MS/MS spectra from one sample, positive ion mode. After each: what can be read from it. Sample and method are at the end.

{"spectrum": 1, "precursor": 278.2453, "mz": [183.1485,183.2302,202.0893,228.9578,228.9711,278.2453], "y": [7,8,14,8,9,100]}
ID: Ion formula probably C16H33NNaO+. Another ion of the same compound would help confirm this. RT 26.7 min. Energy setting: 23.

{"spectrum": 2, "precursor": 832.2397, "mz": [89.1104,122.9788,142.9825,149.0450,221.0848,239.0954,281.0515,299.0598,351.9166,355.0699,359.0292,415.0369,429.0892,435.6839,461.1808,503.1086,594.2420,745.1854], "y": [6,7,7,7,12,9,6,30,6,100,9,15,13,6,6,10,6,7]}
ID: Reads as siloxane background ion. This scan alone may not settle the call. Confidence 0.93. RT 26.8 min. Energy setting: 23.

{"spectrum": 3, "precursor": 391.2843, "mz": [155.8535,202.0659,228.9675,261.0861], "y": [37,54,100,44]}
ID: Ion formula probably C24H39O4+. This scan alone may not settle the call. Some main peaks are unassigned, so the spectrum may be mixed. RT 26.9 min. Energy setting: 23.

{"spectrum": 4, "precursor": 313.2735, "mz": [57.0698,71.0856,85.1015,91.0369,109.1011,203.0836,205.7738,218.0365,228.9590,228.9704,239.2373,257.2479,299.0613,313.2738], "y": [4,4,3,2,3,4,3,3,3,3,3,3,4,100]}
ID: Composition C19H37O3+; not identified further. RT 26.9 min. Energy setting: 23.

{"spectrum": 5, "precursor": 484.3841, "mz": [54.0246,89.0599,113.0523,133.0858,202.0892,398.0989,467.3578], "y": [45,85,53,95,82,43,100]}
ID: Ion formula probably C24H54NO8+. Confidence 0.63. The spectrum may be mixed. RT 26.7 min. Energy setting: 23.
Assigned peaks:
467.3578 = C24H51O8+ (loss of NH3)
133.0858 = C6H13O3+
89.0599 = C4H9O2+
Candidates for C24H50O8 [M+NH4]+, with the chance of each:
CCCCCCCCCCOCCOCCOCCOCCOCCOCCOCCO, p=0.37
other, p=0.63

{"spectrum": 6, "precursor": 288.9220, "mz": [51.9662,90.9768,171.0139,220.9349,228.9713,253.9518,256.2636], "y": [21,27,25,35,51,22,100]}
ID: Reads as inorganic or metal-containing ion. Confidence 0.65. RT 26.7 min. Energy setting: 23.

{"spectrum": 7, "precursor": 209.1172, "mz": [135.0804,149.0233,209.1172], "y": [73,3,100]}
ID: Likely formula C12H16O3 ([M+H]+, ion C12H17O3+). Confidence 0.84. RT 26.7 min. Energy setting: 23.
Assigned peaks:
209.1172 = precursor
135.0804 = C9H11O+ (loss of C3H6O2)

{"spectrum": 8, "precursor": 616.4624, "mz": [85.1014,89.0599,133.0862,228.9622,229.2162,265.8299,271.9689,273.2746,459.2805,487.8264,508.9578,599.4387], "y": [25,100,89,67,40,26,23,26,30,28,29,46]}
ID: Tentatively CCCCCCCCCCOCCOCCOCCOCCOCCOCCOCCOCCOCCOCCO or a related isomer (C30H62O11, [M+NH4]+). Confidence 0.51. RT 26.9 min. Energy setting: 23.
Assigned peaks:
459.2805 = C20H43O11+
229.2162 = C14H29O2+
133.0862 = C6H13O3+
89.0599 = C4H9O2+
85.1014 = C6H13+
Candidates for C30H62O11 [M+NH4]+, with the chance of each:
CCCCCCCCCCOCCOCCOCCOCCOCCOCCOCCOCCOCCOCCO, p=0.34
other, p=0.66

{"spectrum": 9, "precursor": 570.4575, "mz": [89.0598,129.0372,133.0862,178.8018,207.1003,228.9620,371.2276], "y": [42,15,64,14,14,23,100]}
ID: Ion formula probably C29H64NO9+. Confidence 0.54. RT 26.7 min. Energy setting: 23.
Assigned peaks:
371.2276 = C16H35O9+
133.0862 = C6H13O3+
89.0598 = C4H9O2+

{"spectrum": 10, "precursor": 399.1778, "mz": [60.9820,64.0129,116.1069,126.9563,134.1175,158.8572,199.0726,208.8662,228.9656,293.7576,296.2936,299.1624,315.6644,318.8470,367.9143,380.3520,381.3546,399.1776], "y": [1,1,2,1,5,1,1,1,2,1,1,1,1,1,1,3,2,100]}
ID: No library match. Formula: undetermined. RT 26.8 min. Energy setting: 23.

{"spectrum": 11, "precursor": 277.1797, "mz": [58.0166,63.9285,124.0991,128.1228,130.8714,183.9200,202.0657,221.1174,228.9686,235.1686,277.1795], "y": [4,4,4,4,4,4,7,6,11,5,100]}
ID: Composition C17H25O3+; not identified further. This scan alone may not settle the call. RT 26.7 min. Energy setting: 23.

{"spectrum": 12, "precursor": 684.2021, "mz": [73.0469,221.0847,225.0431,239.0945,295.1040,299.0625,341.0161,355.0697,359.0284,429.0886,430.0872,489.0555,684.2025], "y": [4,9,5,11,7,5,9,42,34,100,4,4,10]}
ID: Reads as siloxane background ion. Confidence 0.95. RT 26.7 min. Energy setting: 23.

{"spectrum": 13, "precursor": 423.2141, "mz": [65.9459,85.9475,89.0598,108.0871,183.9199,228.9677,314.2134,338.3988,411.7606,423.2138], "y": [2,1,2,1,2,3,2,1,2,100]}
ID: Ion formula probably C24H32NaO5+. Another ion of the same compound would help confirm this. RT 26.8 min. Energy setting: 23.

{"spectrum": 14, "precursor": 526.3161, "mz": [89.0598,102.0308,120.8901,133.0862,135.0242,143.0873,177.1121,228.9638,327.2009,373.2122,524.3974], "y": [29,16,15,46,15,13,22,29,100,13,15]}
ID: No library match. Formula: undetermined. RT 26.7 min. Energy setting: 23.

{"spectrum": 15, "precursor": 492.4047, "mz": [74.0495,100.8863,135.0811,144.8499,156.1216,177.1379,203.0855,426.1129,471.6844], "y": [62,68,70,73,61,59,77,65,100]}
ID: Ion formula probably C30H54NO4+. This scan alone may not settle the call. Some main peaks are unassigned, so the spectrum may be mixed. RT 26.9 min. Energy setting: 23.

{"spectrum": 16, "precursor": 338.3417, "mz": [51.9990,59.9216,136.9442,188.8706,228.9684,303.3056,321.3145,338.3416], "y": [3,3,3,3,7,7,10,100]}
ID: Composition C22H44NO+; not identified further. RT 26.8 min. Energy setting: 23.

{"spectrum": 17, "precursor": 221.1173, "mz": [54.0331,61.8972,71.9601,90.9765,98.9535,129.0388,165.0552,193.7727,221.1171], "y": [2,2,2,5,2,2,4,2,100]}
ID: Ion formula probably C13H17O3+. This scan alone may not settle the call. RT 26.7 min. Energy setting: 23.

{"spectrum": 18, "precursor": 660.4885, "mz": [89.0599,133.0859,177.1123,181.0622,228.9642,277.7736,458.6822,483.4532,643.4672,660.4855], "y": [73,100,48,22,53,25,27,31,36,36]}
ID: Likely formula C32H66O12 ([M+NH4]+, ion C32H70NO12+). Class: Organooxygen compounds. This scan alone may not settle the call. Confidence 0.82. RT 26.7 min. Energy setting: 23.
Assigned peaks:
660.4855 = precursor
177.1123 = C8H17O4+
133.0859 = C6H13O3+
89.0599 = C4H9O2+
Candidates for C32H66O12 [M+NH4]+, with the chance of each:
CCCCCCCCCCOCCOCCOCCOCCOCCOCCOCCOCCOCCOCCOCCO, p=0.40
other, p=0.60

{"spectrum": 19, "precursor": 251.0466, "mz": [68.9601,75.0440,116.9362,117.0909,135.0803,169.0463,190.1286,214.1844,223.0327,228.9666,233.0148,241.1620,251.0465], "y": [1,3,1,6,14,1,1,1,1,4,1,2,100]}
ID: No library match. Formula: undetermined. RT 26.7 min. Energy setting: 23.

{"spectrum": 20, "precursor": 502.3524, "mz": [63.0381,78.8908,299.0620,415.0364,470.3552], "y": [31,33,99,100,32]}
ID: Reads as siloxane background ion. This scan alone may not settle the call. Confidence 0.93. RT 26.7 min. Energy setting: 23.

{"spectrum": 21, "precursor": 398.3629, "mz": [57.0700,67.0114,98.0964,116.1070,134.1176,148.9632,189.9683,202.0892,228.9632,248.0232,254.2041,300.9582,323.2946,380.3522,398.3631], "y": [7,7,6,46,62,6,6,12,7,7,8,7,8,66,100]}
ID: Tentatively the lipid FA 18:1 amide of diisopropanolamine (C24H47NO3, [M+H]+). Confidence 0.60. RT 26.8 min. Energy setting: 23.
Assigned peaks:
398.3631 = precursor
380.3522 = C24H46NO2+ (loss of H2O)
323.2946 = C21H39O2+ (loss of C3H9NO)
134.1176 = C6H16NO2+
116.1070 = C6H14NO+
98.0964 = C6H12N+
57.0700 = C4H9+

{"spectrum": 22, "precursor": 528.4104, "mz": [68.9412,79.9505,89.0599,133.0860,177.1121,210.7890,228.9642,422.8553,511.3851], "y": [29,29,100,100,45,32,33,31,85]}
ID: Tentatively CCCCCCCCCCOCCOCCOCCOCCOCCOCCOCCOCCO or a related isomer (C26H54O9, [M+NH4]+). Confidence 0.51. RT 26.8 min. Energy setting: 23.
Assigned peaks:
511.3851 = C26H55O9+ (loss of NH3)
177.1121 = C8H17O4+
133.0860 = C6H13O3+
89.0599 = C4H9O2+
Candidates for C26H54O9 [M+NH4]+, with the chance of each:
CCCCCCCCCCOCCOCCOCCOCCOCCOCCOCCOCCO, p=0.40
other, p=0.60

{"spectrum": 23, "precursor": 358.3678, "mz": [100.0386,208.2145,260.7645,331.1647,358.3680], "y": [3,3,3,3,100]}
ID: Ion formula probably C22H48NO2+. The spectrum may be mixed. RT 26.6 min. Energy setting: 23.

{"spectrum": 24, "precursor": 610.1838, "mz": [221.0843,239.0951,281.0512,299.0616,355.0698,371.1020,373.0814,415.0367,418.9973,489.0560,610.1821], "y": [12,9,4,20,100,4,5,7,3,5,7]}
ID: Reads as siloxane background ion. Confidence 0.95. RT 26.8 min. Energy setting: 23.

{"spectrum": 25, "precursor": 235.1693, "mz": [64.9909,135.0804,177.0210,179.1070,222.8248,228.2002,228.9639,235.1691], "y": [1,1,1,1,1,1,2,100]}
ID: Composition C15H23O2+; not identified further. This scan alone may not settle the call. RT 26.8 min. Energy setting: 23.

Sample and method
Sample origin: Homo sapiens
Mass spectrometer: Thermo Orbitrap Exploris 240
Material: cultured fibroblast cells
Treatment: mock infection
Time: 24 hours post infection
Strain: HFF-hTERT fibroblasts
Run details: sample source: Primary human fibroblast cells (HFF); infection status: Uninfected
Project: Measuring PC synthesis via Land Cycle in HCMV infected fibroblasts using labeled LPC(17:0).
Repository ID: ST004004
